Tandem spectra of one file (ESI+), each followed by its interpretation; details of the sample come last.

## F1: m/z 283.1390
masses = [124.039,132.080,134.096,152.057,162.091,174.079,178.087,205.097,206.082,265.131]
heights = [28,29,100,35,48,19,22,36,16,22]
C12H19N4O4+; most likely C12H18N4O4 as [M+H]+. No structure assigned. A better scan would help confirm this. RT 0.4 min.
Peaks:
124.039 C6H6NO2+
132.080 C9H10N+
134.096 C9H12N+
152.057 C7H8N2O2+•
162.091 C10H12NO+
174.079 C10H10N2O+•
178.087 C10H12NO2+
205.097 C11H13N2O2+ (CH6N2O2 lost)

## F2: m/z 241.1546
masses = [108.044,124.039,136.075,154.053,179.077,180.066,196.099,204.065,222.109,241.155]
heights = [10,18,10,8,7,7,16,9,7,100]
C12H21N2O3+; most likely C12H20N2O3 as [M+H]+. No structure assigned. RT 0.4 min.

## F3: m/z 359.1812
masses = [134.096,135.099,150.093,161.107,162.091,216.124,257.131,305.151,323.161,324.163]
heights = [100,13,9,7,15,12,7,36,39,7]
C16H27N2O7+; most likely C16H26N2O7 as [M+H]+. No structure assigned. RT 0.6 min.
Structure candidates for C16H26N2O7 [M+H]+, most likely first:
O=Cc1ccc(CO)n1CCCCNCC(=O)C(O)C(O)C(O)CO (in silico), p=0.15
other, p=0.85
Peaks:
134.096 C9H12N+
161.107 C10H13N2+
162.091 C10H12NO+

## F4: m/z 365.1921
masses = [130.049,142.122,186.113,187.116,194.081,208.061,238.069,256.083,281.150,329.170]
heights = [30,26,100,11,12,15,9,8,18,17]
Ion formula probably C15H29N2O8+. RT 0.6 min.
Peaks:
142.122 C8H16NO+
186.113 C9H16NO3+
194.081 C10H12NO3+
281.150 C14H21N2O4+ (CH8O4 lost)
329.170 C15H25N2O6+ (2 H2O lost)

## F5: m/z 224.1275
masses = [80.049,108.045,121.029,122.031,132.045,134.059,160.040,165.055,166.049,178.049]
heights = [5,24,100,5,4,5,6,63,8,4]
C12H18NO3+; most likely C12H18NO3 as [M]+. No structure assigned. RT 0.7 min.
Structure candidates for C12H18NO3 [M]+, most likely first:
4-Hydroxybenzoylcholine, C[N+](C)(C)CCOC(=O)c1ccc(O)cc1, p=0.15
other, p=0.85
Peaks:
80.049 C5H6N+
108.045 C6H6NO+
121.029 C7H5O2+
134.059 C8H8NO+ (C4H10O2 lost)
165.055 C9H9O3+ (C3H9N lost)
166.049 C8H8NO3+ (C4H10 lost)

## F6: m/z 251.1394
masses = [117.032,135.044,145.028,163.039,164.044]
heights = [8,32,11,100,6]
Likely Caffeoyl putrescin, NCCCCNC(=O)C=Cc1ccc(O)c(O)c1 (C13H18N2O3, [M+H]+). Class: Cinnamic acids and derivatives. RT 0.8 min.
Structure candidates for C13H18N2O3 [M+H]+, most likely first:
Caffeoyl putrescin, NCCCCNC(=O)C=Cc1ccc(O)c(O)c1, p=0.88
other, p=0.12
Peaks:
135.044 C8H7O2+
163.039 C9H7O3+ caffeoyl acylium

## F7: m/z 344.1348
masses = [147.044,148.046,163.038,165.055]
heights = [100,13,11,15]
Ion formula probably C15H22NO8+. This ion alone may not settle the call. RT 2.1 min.
Peaks:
147.044 C9H7O2+
163.038 C9H7O3+
165.055 C9H9O3+

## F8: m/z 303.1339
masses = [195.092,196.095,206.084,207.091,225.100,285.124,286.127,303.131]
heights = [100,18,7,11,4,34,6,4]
Tentatively Aspergillspin B, OCC(O)C(O)CC(O)c1nccc2c1[nH]c1ccccc12 (C16H18N2O4, [M+H]+). Class: Harmala alkaloids. RT 2.4 min.
Structure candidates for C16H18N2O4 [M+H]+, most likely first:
Aspergillspin B, OCC(O)C(O)CC(O)c1nccc2c1[nH]c1ccccc12, p=0.63
other, p=0.37
Peaks:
195.092 C13H11N2+
207.091 C14H11N2+ (C2H8O4 lost)
285.124 C16H17N2O3+ (H2O lost)
303.131 precursor

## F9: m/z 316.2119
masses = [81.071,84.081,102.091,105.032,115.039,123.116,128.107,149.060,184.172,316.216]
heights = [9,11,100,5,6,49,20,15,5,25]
C16H30NO5+; most likely C16H29NO5 as [M+H]+. No structure assigned. Class: Fatty Acyls. RT 2.6 min.
Structure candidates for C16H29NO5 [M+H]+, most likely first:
COC(=O)CCC(=O)OCCN1C(C)(C)CC(O)CC1(C)C, p=0.11
CC1(C)CC(OC(=O)CCCC(=O)O)CC(C)(C)N1CCO (in silico), p=0.03
COC(=O)CCC(=O)OC1CC(C)(C)N(CCO)C(C)(C)C1 (in silico), p=0.03
other, p=0.83
Peaks:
84.081 C5H10N+
102.091 C5H12NO+
115.039 C5H7O3+
123.116 C9H15+
128.107 C7H14NO+
149.060 C9H9O2+

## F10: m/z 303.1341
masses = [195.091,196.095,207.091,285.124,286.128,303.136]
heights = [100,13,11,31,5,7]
Tentatively Aspergillspin B, OCC(O)C(O)CC(O)c1nccc2c1[nH]c1ccccc12 (C16H18N2O4, [M+H]+). RT 2.8 min.
Structure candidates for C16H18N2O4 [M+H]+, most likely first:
Aspergillspin B, OCC(O)C(O)CC(O)c1nccc2c1[nH]c1ccccc12, p=0.63
other, p=0.37
Peaks:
195.091 C13H11N2+
207.091 C14H11N2+ (C2H8O4 lost)
285.124 C16H17N2O3+ (H2O lost)
303.136 precursor

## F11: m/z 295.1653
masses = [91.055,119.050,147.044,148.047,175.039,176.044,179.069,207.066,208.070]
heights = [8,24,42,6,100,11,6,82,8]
The ion is C15H23N2O4+. RT 2.9 min.

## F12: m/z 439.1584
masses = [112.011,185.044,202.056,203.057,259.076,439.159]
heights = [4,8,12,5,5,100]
Ion formula probably C19H28NaO10+. A better scan would help confirm this. RT 3.0 min.

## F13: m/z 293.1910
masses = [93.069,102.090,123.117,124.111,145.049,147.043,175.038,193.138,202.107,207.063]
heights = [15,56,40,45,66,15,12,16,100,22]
Fragments with one fitting formula: 123.117 C9H15+, 93.069 C7H9+. RT 3.1 min.

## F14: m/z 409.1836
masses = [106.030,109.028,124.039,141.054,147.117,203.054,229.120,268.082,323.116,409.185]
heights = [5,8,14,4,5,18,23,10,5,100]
C19H30NaO8+; most likely C19H30O8 as [M+Na]+. No structure assigned. A better scan would help confirm this. RT 3.2 min.
Structure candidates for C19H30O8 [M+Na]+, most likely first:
Citroside A, CC(=O)C=C=C1C(C)(C)CC(O)CC1(C)OC1OC(CO)C(O)C(O)C1O, p=0.21
other, p=0.79
Peaks:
109.028 C6H5O2+
141.054 C7H9O3+
147.117 C11H15+
203.054 C8H11O6+
229.120 C13H18NaO2+
409.185 precursor

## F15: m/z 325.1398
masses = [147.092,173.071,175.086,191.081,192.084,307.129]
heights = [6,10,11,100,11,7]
Likely Quinoxalinedione + 2Methyl +, Cc1cc2[nH]c(=O)c(=O)n(CC(O)C(O)C(O)CO)c2cc1C (C15H20N2O6, [M+H]+). Class: Diazanaphthalenes. RT 3.2 min.
Structure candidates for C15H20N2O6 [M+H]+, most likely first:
Quinoxalinedione + 2Methyl +, Cc1cc2[nH]c(=O)c(=O)n(CC(O)C(O)C(O)CO)c2cc1C, p=0.79
Cc1cc2[nH]c(=O)c(=O)[nH]c2c(CC(O)C(O)C(O)CO)c1C, p=0.05
other, p=0.16
Peaks:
147.092 C9H11N2+
173.071 C10H9N2O+
175.086 C10H11N2O+
191.081 C10H11N2O2+
307.129 C15H19N2O5+ (H2O lost)

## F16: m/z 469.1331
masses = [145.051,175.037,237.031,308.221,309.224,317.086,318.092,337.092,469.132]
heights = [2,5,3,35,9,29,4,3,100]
C19H26NaO12+; most likely C19H26O12 as [M+Na]+. No structure assigned. RT 3.4 min.

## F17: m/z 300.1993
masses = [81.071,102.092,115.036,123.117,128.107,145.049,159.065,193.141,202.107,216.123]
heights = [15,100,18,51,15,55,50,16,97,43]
Reads as magnesium adduct ion (MgC12H31NO4Na+). RT 3.5 min.

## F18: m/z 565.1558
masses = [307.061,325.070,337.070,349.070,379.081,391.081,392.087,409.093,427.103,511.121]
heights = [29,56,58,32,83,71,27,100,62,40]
The ion is C26H29O14+. RT 3.6 min.

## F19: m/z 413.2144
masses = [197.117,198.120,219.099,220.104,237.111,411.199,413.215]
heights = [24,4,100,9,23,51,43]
Unassigned. RT 3.7 min.

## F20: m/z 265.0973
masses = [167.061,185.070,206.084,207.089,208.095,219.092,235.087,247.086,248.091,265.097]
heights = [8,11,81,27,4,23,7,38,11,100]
Likely Perlolyrine, OCc1ccc(-c2nccc3c2[nH]c2ccccc23)o1 (C16H12N2O2, [M+H]+). RT 3.9 min.
Structure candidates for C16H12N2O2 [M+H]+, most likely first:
Perlolyrine, OCc1ccc(-c2nccc3c2[nH]c2ccccc23)o1, p=0.74
other, p=0.26
Peaks:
167.061 C11H7N2+ (C5H6O2 lost)
185.070 C11H9N2O+ (C5H4O lost)
206.084 C14H10N2+•
219.092 C15H11N2+ (CH2O2 lost)
235.087 C15H11N2O+ (CH2O lost)
247.086 C16H11N2O+ (H2O lost)
265.097 precursor

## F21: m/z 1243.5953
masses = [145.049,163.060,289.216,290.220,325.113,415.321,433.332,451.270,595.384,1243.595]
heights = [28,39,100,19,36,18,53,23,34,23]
[M+H]+ of C57H94O29; a weak lead is CC1CCC2(OC1)OC1CC3C4CCC5CC(OC6OC(CO)C(O)C(OC7OC(CO)C(OC8OC(CO)C(O)C(OC9OC(CO)C(O)C(O)C9O)C8OC8OC(CO)C(O)C(O)C8O)C(O)C7O)C6O)C(O)CC5(C)C4CCC3(C)C1C2C or something close to it. Class: Steroids and steroid derivatives. RT 4.2 min.
Peaks:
145.049 C6H9O4+
163.060 C6H11O5+
289.216 C19H29O2+
325.113 C12H21O10+
415.321 C27H43O3+
433.332 C27H45O4+
451.270 C25H39O7+
1243.595 precursor

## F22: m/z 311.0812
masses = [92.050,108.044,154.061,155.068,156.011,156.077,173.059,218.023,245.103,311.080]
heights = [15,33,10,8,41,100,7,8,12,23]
Likely Sulfadimethoxine, COc1cc(NS(=O)(=O)c2ccc(N)cc2)nc(OC)n1 (C12H14N4O4S, [M+H]+). RT 4.4 min.
Structure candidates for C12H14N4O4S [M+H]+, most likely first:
Sulfadimethoxine, COc1cc(NS(=O)(=O)c2ccc(N)cc2)nc(OC)n1, p=0.79
sulphamoprine, COc1cc(OC)nc(NS(=O)(=O)c2ccc(N)cc2)n1, p=0.09
Sulfadoxine, COc1ncnc(NS(=O)(=O)c2ccc(N)cc2)c1OC, p=0.05
other, p=0.07
Peaks:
92.050 C6H6N+
108.044 C6H6NO+
154.061 C6H8N3O2+
156.011 C6H6NO2S+
156.077 C6H10N3O2+
218.023 C6H8N3O4S+ (C6H7N lost)
245.103 C12H13N4O2+ (H2O2S lost)
311.080 precursor

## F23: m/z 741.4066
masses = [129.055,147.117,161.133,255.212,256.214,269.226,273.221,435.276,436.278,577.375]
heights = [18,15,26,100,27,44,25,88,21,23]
Fragments with one fitting formula: 161.133 C12H17+, 147.117 C11H15+. RT 4.5 min.

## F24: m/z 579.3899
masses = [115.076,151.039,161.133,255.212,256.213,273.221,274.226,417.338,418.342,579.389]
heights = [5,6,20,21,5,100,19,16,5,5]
[M+H]+ of C33H54O8; probably Timosaponin a1, CC1CCC2(OC1)OC1CC3C4CCC5CC(OC6OC(CO)C(O)C(O)C6O)CCC5(C)C4CCC3(C)C1C2C or a near isomer. RT 4.5 min.
Structure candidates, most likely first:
Timosaponin a1, CC1CCC2(OC1)OC1CC3C4CCC5CC(OC6OC(CO)C(O)C(O)C6O)CCC5(C)C4CCC3(C)C1C2C as [M+H]+, p=0.20
Asparagoside B, CC(CCC1(O)OC2CC3C4CCC5CC(O)CCC5(C)C4CCC3(C)C2C1C)COC1OC(CO)C(O)C(O)C1O as [M+H-H2O]+, p=0.07
other, p=0.73
Peaks:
115.076 C6H11O2+
151.039 C8H7O3+
161.133 C12H17+
273.221 C19H29O+
579.389 precursor

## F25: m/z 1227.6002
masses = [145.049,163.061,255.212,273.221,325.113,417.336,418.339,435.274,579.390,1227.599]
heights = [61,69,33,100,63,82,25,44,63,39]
[M+H-H2O]+ of C57H96O29; a weak lead is CC(CCC1(O)OC2CC3C4CCC5CC(OC6OC(CO)C(OC7OC(CO)C(O)C(OC8OC(CO)C(O)C(O)C8O)C7OC7OC(CO)C(O)C(O)C7O)C(O)C6O)CCC5(C)C4CCC3(C)C2C1C)COC1OC(CO)C(O)C(O)C1O or something close to it. RT 4.5 min.
Peaks:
145.049 C6H9O4+
163.061 C6H11O5+
255.212 C19H27+
273.221 C19H29O+
325.113 C12H21O10+
417.336 C27H45O3+
435.274 C25H39O6+
1227.599 precursor

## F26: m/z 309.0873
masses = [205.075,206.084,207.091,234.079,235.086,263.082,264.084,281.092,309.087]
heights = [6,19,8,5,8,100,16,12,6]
Likely Flazin, O=C(O)c1cc2c([nH]c3ccccc32)c(-c2ccc(CO)o2)n1 (C17H12N2O4, [M+H]+). Class: Harmala alkaloids. RT 4.6 min.
Structure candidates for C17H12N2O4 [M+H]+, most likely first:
Flazin, O=C(O)c1cc2c([nH]c3ccccc32)c(-c2ccc(CO)o2)n1, p=0.81
other, p=0.19
Peaks:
205.075 C14H9N2+
206.084 C14H10N2+•
235.086 C15H11N2O+ (C2H2O3 lost)
263.082 C16H11N2O2+ (CH2O2 lost)
281.092 C16H13N2O3+ (CO lost)
309.087 precursor

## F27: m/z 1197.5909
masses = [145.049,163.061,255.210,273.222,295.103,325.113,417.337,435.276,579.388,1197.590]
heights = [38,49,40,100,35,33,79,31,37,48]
[M+H]+ of C56H92O27; a weak lead is CC1CCC2(OC1)OC1CC3C4CCC5CC(OC6OC(CO)C(OC7OC(CO)C(O)C(OC8OC(CO)C(O)C(OC9OCC(O)C(O)C9O)C8O)C7OC7OC(CO)C(O)C(O)C7O)C(O)C6O)CCC5(C)C4CCC3(C)C1C2C or something close to it. Class: Steroids and steroid derivatives. RT 4.6 min.
Peaks:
145.049 C6H9O4+
163.061 C6H11O5+
255.210 C19H27+
273.222 C19H29O+
295.103 C11H19O9+
325.113 C12H21O10+
417.337 C27H45O3+
1197.590 precursor

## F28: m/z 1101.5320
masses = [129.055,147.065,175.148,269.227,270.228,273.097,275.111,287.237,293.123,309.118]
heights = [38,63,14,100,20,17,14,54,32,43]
[M+H]+ of C50H84O26; a weak lead is C=CC(C)(CCC=C(CO)CCC=C(C)CCC=C(C)COC1OC(COC2OC(C)C(O)C(O)C2O)C(OC2OC(C)C(O)C(O)C2O)C(O)C1O)OC1OC(CO)C(OC2OC(CO)C(O)C(O)C2O)C(O)C1O or something close to it. Class: Prenol lipids. RT 4.6 min.
Structure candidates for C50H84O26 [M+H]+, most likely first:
C=CC(C)(CCC=C(CO)CCC=C(C)CCC=C(C)COC1OC(COC2OC(C)C(O)C(O)C2O)C(OC2OC(C)C(O)C(O)C2O)C(O)C1O)OC1OC(CO)C(OC2OC(CO)C(O)C(O)C2O)C(O)C1O, p=0.08
C=CC(C)(CCC=C(C)CCC=C(C)C(O)CC=C(C)COC1OC(COC2OC(C)C(O)C(O)C2O)C(OC2OC(C)C(O)C(O)C2O)C(O)C1O)OC1OC(CO)C(O)C(O)C1OC1OC(CO)C(O)C(O)C1O, p=0.06
Capsianoside III, C=CC(C)(CCC=C(C)CCC=C(C)CCC=C(C)COC1OC(CO)C(O)C(O)C1OC1OC(COC2OC(C)C(O)C(O)C2O)C(O)C(O)C1O)OC1OC(CO)C(O)C(O)C1OC1OC(CO)C(O)C(O)C1O, p=0.03
other, p=0.83
Peaks:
129.055 C6H9O3+
147.065 C6H11O4+
175.148 C13H19+
269.227 C20H29+
273.097 C12H17O7+
287.237 C20H31O+
293.123 C12H21O8+
309.118 C12H21O9+

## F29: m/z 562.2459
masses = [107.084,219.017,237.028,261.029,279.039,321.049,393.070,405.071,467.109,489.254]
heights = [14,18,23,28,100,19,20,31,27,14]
Unassigned. RT 5.0 min.

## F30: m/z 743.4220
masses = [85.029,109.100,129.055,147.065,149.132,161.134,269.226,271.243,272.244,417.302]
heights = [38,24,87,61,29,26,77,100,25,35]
C38H63O14+; most likely C38H62O14 as [M+H]+. No structure assigned. Class: Prenol lipids. RT 5.0 min.
Peaks:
85.029 C4H5O2+
109.100 C8H13+
129.055 C6H9O3+
147.065 C6H11O4+
149.132 C11H17+
269.226 C20H29+

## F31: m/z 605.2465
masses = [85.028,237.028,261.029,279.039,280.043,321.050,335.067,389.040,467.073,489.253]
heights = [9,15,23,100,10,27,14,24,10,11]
Fragments with one fitting formula: 85.028 C4H5O2+. RT 5.0 min.

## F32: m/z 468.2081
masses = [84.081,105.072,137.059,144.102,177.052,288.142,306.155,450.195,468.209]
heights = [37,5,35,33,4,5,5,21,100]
Mass differences fit C6H10O5 to 306.155, C12H20O10 to 144.102. Fragments with one fitting formula: 144.102 C7H14NO2+, 84.081 C5H10N+. RT 5.2 min.

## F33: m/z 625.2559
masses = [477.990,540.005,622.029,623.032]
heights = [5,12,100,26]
Ion formula probably C36H37N2O8+. Much of the strong signal is not assigned to this ion. RT 5.4 min.

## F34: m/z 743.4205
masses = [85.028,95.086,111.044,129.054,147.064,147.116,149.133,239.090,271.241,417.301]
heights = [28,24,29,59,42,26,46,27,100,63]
C38H63O14+; most likely C38H62O14 as [M+H]+. No structure assigned. RT 5.7 min.
Peaks:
85.028 C4H5O2+
95.086 C7H11+
111.044 C6H7O2+
129.054 C6H9O3+
149.133 C11H17+
239.090 C12H15O5+
271.241 C20H31+
417.301 C26H41O4+

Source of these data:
Source given for the study: food metagenome
Instrument: maXis
Method: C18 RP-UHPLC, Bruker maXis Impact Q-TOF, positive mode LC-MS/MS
Extract: ethanol
Material: food and beverage
Data set: Global Foodomics dataset 3500
Keywords: food
Repository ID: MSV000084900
